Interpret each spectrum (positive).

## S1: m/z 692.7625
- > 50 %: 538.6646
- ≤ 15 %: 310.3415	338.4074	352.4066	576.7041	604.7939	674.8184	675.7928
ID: Likely inorganic or metal-containing ion. (p = 0.80). RT 76.4 min.

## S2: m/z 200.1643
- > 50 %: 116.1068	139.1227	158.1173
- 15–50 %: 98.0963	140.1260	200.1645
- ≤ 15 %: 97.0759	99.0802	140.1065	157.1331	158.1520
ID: Likely formula C11H21NO2 ([M+H]+, ion C11H22NO2+). (p = 0.74). RT 76.6 min.
Peak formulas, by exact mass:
98.0963: C6H12N+
116.1068: C6H14NO+ (C5H8O lost)
140.1065: C8H14NO+ (C3H8O lost)
158.1173: C8H16NO2+ (C3H6 lost)
200.1645: C11H22NO2+ precursor

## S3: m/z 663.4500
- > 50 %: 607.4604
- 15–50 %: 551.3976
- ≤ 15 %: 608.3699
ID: Likely Tris(2,4-di-tert-butylphenyl)phosphate, CC(C)(C)c1ccc(OP(=O)(Oc2ccc(C(C)(C)C)cc2C(C)(C)C)Oc2ccc(C(C)(C)C)cc2C(C)(C)C)c(C(C)(C)C)c1 (C42H63O4P, [M+H]+). A better scan would help confirm this. (p = 0.74). RT 76.6 min.
Structure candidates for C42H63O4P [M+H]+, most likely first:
Tris(2,4-di-tert-butylphenyl)phosphate, CC(C)(C)c1ccc(OP(=O)(Oc2ccc(C(C)(C)C)cc2C(C)(C)C)Oc2ccc(C(C)(C)C)cc2C(C)(C)C)c(C(C)(C)C)c1 74%
tris(3,5-ditert-butylphenyl) phosphate, CC(C)(C)c1cc(OP(=O)(Oc2cc(C(C)(C)C)cc(C(C)(C)C)c2)Oc2cc(C(C)(C)C)cc(C(C)(C)C)c2)cc(C(C)(C)C)c1 4%
something else 22%

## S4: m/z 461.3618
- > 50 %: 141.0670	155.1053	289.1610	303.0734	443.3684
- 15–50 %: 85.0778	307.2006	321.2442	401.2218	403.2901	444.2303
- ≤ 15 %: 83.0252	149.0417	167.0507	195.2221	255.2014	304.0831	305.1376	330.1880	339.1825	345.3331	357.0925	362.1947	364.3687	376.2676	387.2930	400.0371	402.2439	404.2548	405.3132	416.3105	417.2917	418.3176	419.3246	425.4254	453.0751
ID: Ion formula C29H49O4+; adduct and structure open. A better scan would help confirm this. Some main peaks are unassigned, so the spectrum may be mixed. RT 76.7 min.

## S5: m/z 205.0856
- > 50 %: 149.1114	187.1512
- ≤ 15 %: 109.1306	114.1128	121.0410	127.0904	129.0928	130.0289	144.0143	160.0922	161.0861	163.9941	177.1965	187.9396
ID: Ion formula probably C12H13O3+. A better scan would help confirm this. Some main peaks are unassigned, so the spectrum may be mixed. RT 76.9 min.

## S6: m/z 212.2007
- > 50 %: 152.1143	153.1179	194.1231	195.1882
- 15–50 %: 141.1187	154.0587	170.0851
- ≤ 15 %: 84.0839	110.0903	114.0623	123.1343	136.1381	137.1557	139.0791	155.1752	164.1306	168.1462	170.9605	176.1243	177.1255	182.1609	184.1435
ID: Ion formula probably C13H26NO+. Some main peaks are unassigned, so the spectrum may be mixed. RT 77.0 min.

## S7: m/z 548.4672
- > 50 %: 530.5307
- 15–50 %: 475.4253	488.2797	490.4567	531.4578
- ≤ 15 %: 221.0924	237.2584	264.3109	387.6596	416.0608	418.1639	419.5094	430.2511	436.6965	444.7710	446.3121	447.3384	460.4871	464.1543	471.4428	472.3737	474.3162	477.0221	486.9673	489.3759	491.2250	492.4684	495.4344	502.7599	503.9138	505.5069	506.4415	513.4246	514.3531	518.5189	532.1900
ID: Ion formula probably C34H62NO4+. A better scan would help confirm this. Some main peaks are unassigned, so the spectrum may be mixed. RT 77.0 min.

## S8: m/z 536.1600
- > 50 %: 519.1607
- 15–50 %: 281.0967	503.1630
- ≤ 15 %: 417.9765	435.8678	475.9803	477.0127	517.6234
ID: Candidate ion formulas, none certain: C21H30NO15+ 0.17. RT 77.1 min.

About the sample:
Organism: Homo sapiens
Instrument: LTQ Orbitrap Velos
Sample: treatment: icMERS-CoV infection; extract: MPLEx chloroform/methanol, lipid phase; material: primary human airway epithelial cells; method: lipidomics, positive mode, LC-MS/MS, LTQ Orbitrap Velos; time: 0 h
Data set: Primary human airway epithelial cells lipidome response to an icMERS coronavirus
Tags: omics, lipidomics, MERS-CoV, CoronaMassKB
